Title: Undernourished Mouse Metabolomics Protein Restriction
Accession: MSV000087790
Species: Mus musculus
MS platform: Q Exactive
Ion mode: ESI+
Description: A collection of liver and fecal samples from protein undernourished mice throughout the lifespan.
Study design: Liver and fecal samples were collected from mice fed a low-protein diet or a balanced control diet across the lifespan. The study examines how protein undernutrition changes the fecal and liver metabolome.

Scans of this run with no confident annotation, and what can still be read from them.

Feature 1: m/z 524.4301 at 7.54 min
strong (>30%): 165.0907 [C10H13O2+] 425.3385 443.3514 [C29H47O3+]
medium (5-30%): 55.0542 [C4H7+] 67.0543 [C5H7+] 69.0697 [C5H9+] 81.0696 [C6H9+] 83.0853 [C6H11+] 93.0696 [C7H9+] 95.0854 [C7H11+] 109.1011 [C8H13+] 119.0854 [C9H11+] 126.0216 137.0957 [C9H13O+] 149.0957 [C10H13O+] 175.1111 [C12H15O+] 177.0902 [C11H13O2+] 191.1068 [C12H15O2+] 205.1216 [C13H17O2+]
weak (<5%): 123.1161 [C9H15+] 133.1007 [C10H13+] 189.1262 [C13H17O+]
C31H58NO5+; most likely C31H54O5 as [M+NH4]+. No structure assigned. Likely class: Prenol lipids. Estimated probability 0.86.

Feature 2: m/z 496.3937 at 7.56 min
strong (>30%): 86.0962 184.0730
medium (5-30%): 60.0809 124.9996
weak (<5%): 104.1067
By mass alone: 86.0962 C5H12N+, 60.0809 C3H10N+.

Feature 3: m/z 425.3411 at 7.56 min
strong (>30%): 165.0907 [C10H13O2+]
medium (5-30%): 55.0544 [C4H7+] 67.0543 [C5H7+] 69.0698 [C5H9+] 81.0697 [C6H9+] 83.0854 [C6H11+] 84.0806 93.0697 [C7H9+] 95.0853 [C7H11+] 107.0854 [C8H11+] 109.1010 [C8H13+] 119.0854 [C9H11+] 123.1165 [C9H15+] 137.0958 [C9H13O+] 137.1324 [C10H17+] 149.0957 [C10H13O+] 205.1214 [C13H17O2+] 425.3408 [precursor]
weak (<5%): 79.0540 121.1006 189.0890 217.1224 [C14H17O2+]
[M+H]+ of C29H44O2; best candidate, uncertain: alpha-Tocotrienol, CC(C)=CCCC(C)=CCCC(C)=CCCC1(C)CCc2c(C)c(O)c(C)c(C)c2O1. Likely class: Prenol lipids. Estimated probability 0.62.
Chance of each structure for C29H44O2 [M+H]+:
- alpha-Tocotrienol, CC(C)=CCCC(C)=CCCC(C)=CCCC1(C)CCc2c(C)c(O)c(C)c(C)c2O1: 62%
- C=CC(=C(C)CCC=C(C)CCCC(C)C)C1(C)CCc2c(C)c(O)c(C)c(C)c2O1: 6%
- C=C(CCC=C(C)CCC=C(C)CCC=C(C)C)CCc1c(C)c(O)c(C)c(C)c1O: 5%
- other: 27%
